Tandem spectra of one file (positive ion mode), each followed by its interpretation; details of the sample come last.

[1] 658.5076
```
638.3143 [14%]
604.5817 [11%]
600.3220 [11%]
520.5029 [14%]
459.2736 [15%]
334.2468 [14%] <C21H34O3+•>
333.2309 [15%] <C20H31NO3+•>
223.1875 [16%]
221.1397 [20%] <C13H19NO2+•>
184.0733 [20%]
177.1125 [46%] <C8H17O4+>
133.0859 [100%] <C6H13O3+>
131.9081 [13%]
117.0868 [20%]
```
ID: C33H72NO11+; most likely C33H68O11 as [M+NH4]+. No structure assigned. RT 451 s.
Structure candidates for C33H68O11 [M+NH4]+, most likely first: 0.18 C13-Alcohol-10-ethoxylate, CCCCCCCCCCCCCOCCOCCOCCOCCOCCOCCOCCOCCOCCOCCO; 0.05 CCCCCCCOCCOCCOCCOCCOCC(O)COCCOCCOCCOCCOCCCCCCC; 0.04 CCCCCCCCCCCC(C)OCCOCCOCCOCCOCCOCCOCCOCCOCCOCCO; 0.04 CCCCCCCOCCOCCOCCOCCOCCOCCOCCOCCOCCOCCOCCCCCC; 0.69 none of these

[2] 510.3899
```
510.3903 [25%] <precursor>
327.2909 [8%]
270.3148 [11%] <C18H40N+>
245.0676 [7%]
185.0780 [15%]
184.1036 [8%]
184.0705 [48%]
147.1227 [8%]
133.0958 [8%]
125.0165 [8%]
124.9938 [12%]
105.1160 [10%]
105.1028 [8%]
104.1068 [100%] <C5H14NO+>
```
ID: C26H57NO6P+; most likely C26H56NO6P as [M+H]+. No structure assigned. Likely class: Glycerophospholipids. RT 453 s.

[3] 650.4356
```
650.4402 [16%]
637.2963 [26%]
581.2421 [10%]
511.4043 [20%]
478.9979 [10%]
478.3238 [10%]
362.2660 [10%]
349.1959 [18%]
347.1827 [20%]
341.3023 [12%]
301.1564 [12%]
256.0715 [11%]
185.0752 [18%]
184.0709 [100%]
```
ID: Tentative composition C33H65NO9P+. RT 463 s.

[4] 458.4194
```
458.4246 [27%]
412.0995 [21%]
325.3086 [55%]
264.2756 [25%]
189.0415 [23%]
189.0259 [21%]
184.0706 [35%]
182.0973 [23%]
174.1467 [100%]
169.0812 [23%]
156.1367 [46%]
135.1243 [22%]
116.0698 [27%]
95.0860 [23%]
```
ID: Small ions: 116.0698 C5H10NO2+, 95.0860 C7H11+. No formula scored well. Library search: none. RT 476 s.

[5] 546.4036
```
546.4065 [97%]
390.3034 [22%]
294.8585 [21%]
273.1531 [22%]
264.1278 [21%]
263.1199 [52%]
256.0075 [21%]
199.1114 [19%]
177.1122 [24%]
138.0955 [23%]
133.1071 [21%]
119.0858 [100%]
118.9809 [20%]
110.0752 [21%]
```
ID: Small ions: 119.0858 C9H11+. No formula scored well. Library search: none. RT 479 s.

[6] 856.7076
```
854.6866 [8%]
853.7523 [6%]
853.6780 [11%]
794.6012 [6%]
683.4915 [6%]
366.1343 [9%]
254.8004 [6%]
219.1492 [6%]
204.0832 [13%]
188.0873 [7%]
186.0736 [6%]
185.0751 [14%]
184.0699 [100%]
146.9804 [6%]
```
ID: Tentative composition C50H99NO7P+. RT 480 s.

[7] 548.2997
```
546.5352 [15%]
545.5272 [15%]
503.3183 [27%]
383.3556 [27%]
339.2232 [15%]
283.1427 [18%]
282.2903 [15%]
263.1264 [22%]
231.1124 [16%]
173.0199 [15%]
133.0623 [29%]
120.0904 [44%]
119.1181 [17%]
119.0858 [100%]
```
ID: Small ions: 119.1181 C5H15N2O+, 119.0858 C9H11+. No formula scored well. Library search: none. RT 491 s.

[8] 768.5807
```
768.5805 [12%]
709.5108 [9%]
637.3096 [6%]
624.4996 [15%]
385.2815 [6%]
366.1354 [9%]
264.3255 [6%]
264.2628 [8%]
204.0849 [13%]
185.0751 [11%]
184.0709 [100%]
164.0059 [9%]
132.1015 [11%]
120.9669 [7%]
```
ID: Tentative composition C44H83NO7P+. RT 507 s.

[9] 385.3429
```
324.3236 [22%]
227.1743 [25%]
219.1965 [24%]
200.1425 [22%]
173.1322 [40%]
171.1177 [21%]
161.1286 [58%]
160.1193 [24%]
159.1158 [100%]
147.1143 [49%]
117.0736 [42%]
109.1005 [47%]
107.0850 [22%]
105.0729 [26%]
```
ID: Tentative composition C27H45O+. Some main peaks are unassigned, so the spectrum may be mixed. RT 533 s.

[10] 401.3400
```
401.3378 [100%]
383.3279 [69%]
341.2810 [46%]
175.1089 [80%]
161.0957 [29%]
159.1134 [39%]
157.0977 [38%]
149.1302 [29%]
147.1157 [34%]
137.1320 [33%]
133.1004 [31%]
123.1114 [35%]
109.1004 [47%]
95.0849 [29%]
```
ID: Small ions: 147.1157 C11H15+, 137.1320 C10H17+, 133.1004 C10H13+, 109.1004 C8H13+, 95.0849 C7H11+. No formula scored well. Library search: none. RT 547 s.

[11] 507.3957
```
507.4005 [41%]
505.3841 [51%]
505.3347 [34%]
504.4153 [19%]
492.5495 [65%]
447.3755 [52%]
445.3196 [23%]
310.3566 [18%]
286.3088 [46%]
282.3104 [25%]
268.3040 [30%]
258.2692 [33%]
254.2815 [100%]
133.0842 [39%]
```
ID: Precursor loses C2H4O2 to 447.3755. No formula scored well. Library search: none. RT 552 s.

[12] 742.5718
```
742.5715 [33%] <precursor>
684.4982 [22%] <C38H71NO7P+ (C4H10 lost)>
683.4997 [39%] <C39H72O7P+ (C3H9N lost)>
681.4785 [10%]
605.5419 [13%]
601.4967 [7%] <C35H70O5P+ (C7H11NO2 lost)>
600.5063 [13%] <C35H71NO4P+ (C7H10O3 lost)>
599.4995 [24%] <C39H67O4+ (C3H14NO3P lost)>
537.5200 [9%] <C35H69O3+>
286.3103 [7%] <C18H40NO+>
184.0716 [100%]
146.9795 [12%]
125.0817 [7%]
124.0877 [15%]
```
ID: Probably PC O-34:3, C42H80NO7P, as [M+H]+. RT 555 s.

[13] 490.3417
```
488.4016 [5%]
473.3123 [15%]
447.2578 [5%]
431.3196 [9%]
418.2555 [13%]
417.2538 [27%] <C25H38O3P+ (C4H11N lost)>
363.1923 [5%]
362.1952 [26%]
361.1904 [100%] <C21H30O3P+ (C8H19N lost)>
360.1761 [6%]
328.3488 [5%]
305.1301 [11%] <C17H22O3P+ (C12H27N lost)>
168.1901 [6%]
112.1180 [5%]
```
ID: Tentative composition C29H49NO3P+. Another ion of the same compound would help confirm this. RT 562 s.

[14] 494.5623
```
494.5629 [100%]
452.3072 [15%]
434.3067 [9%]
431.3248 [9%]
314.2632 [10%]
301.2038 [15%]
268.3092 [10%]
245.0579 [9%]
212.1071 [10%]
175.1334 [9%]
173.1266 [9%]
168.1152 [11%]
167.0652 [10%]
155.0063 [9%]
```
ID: Tentative composition C34H72N+. RT 565 s.

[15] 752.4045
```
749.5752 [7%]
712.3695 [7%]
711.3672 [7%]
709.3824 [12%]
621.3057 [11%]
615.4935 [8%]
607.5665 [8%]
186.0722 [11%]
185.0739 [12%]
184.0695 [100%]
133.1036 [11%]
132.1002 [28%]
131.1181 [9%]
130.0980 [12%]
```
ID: Small ions: 131.1181 C6H15N2O+. No formula scored well. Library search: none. RT 565 s.

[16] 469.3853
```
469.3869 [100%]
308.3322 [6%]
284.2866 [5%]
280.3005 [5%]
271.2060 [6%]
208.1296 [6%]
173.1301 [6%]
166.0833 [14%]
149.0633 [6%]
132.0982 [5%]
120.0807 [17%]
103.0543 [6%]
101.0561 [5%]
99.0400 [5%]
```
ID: Small ions: 120.0807 C8H10N+, 103.0543 C8H7+. Possible markers: 120.0807 (phenylalanine immonium). No formula scored well. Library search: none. RT 570 s.

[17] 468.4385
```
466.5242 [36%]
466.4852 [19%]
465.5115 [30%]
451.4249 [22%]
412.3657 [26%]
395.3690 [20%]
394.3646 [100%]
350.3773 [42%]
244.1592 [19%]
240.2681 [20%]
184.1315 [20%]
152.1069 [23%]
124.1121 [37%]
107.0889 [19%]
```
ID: Tentative composition C29H58NO3+. Some main peaks are unassigned, so the spectrum may be mixed. RT 608 s.

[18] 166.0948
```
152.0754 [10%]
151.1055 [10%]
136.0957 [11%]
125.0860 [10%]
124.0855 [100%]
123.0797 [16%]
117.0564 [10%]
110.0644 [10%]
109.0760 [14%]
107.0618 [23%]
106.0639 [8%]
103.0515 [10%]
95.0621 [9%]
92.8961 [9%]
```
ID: Precursor loses C2H2O to 124.0855. Small ions: 136.0957 C5H14NO3+. No formula scored well. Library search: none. RT 610 s.

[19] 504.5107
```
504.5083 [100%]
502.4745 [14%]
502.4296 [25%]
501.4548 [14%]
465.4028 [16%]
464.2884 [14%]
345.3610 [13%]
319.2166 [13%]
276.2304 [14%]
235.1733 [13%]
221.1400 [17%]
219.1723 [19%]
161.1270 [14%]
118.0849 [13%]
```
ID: Tentative composition C32H67NNaO+. Another ion of the same compound would help confirm this. Some main peaks are unassigned, so the spectrum may be mixed. RT 623 s.

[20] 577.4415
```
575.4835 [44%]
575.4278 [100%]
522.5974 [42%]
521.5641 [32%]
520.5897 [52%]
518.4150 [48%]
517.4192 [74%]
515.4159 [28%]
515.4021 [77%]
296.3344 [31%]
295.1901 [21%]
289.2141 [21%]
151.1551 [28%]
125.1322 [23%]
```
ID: Precursor loses C2H4O2 to 517.4192. Small ions: 125.1322 C9H17+. No formula scored well. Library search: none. RT 632 s.

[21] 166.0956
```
150.0620 [8%]
126.0767 [6%]
125.0883 [12%]
124.0858 [100%] <C6H10N3+ (C2H2O lost)>
123.0821 [8%]
121.0673 [9%]
120.0758 [7%]
118.1152 [6%]
109.0757 [7%] <C6H9N2+ (C2H3NO lost)>
107.0602 [28%] <C6H7N2+ (C2H5NO lost)>
104.0532 [7%]
95.0567 [9%]
79.1020 [8%]
75.0691 [8%]
```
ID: C8H12N3O+; most likely C8H11N3O as [M+H]+. No structure assigned. This scan alone may not settle the call. RT 643 s.
Structure candidates for C8H11N3O [M+H]+, most likely first: 0.15 N-(4,6-dimethylpyrimidin-2-yl)acetamide, CC(=O)Nc1nc(C)cc(C)n1; 0.85 none of these

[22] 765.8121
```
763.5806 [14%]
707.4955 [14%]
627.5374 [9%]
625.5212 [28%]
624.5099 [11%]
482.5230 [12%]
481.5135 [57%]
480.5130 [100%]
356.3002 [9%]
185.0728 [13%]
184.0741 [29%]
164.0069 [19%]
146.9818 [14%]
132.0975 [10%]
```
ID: No formula scored well. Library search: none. RT 646 s.

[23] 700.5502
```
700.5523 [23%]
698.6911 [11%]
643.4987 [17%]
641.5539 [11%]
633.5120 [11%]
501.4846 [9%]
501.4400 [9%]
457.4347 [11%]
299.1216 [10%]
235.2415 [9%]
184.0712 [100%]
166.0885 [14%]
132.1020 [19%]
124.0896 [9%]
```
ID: Small ions: 132.1020 C6H14NO2+. No formula scored well. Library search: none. RT 651 s.

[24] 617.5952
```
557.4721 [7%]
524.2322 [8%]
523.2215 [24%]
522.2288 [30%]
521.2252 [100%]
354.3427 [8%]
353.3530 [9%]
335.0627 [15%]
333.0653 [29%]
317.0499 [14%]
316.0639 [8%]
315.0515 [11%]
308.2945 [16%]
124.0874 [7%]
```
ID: Tentative composition C40H77N2O2+. This scan alone may not settle the call. Some main peaks are unassigned, so the spectrum may be mixed. RT 652 s.

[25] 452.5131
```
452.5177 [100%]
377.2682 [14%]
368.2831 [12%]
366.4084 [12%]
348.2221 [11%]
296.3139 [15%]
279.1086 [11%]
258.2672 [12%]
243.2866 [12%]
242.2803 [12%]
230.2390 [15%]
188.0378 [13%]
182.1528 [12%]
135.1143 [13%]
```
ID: Tentative composition C31H66N+. This scan alone may not settle the call. Some main peaks are unassigned, so the spectrum may be mixed. RT 664 s.

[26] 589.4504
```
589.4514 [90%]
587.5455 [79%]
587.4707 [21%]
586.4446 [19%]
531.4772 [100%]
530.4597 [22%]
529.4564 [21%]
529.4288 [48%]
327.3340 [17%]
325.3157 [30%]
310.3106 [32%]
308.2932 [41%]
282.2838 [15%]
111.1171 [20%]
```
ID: Precursor loses C2H4O2 to 529.4288. Small ions: 111.1171 C8H15+. No formula scored well. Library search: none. RT 668 s.

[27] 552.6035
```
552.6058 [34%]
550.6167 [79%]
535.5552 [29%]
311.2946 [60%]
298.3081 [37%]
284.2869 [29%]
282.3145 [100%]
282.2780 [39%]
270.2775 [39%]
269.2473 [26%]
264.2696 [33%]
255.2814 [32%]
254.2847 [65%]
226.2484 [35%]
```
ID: Tentative composition C37H78NO+. This scan alone may not settle the call. Some main peaks are unassigned, so the spectrum may be mixed. RT 674 s.

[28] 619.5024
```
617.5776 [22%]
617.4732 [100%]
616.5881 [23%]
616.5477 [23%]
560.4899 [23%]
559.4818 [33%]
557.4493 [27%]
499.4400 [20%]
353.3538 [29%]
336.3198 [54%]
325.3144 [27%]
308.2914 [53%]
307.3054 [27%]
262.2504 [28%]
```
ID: Precursor loses C2H4O2 to 559.4818. No formula scored well. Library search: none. RT 676 s.

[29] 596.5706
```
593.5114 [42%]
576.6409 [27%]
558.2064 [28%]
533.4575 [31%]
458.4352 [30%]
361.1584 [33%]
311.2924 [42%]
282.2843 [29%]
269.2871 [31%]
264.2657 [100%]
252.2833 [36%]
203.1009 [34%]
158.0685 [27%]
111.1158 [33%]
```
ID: Small ions: 111.1158 C8H15+. No formula scored well. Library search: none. RT 679 s.

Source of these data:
Source given for the study: Homo sapiens
MS platform: maXis
Study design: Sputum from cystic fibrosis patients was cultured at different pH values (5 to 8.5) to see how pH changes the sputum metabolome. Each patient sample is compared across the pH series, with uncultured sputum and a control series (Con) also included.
Dose: pH 5.5
Data set: WinCF pH Experiment Dec 2015
Accession: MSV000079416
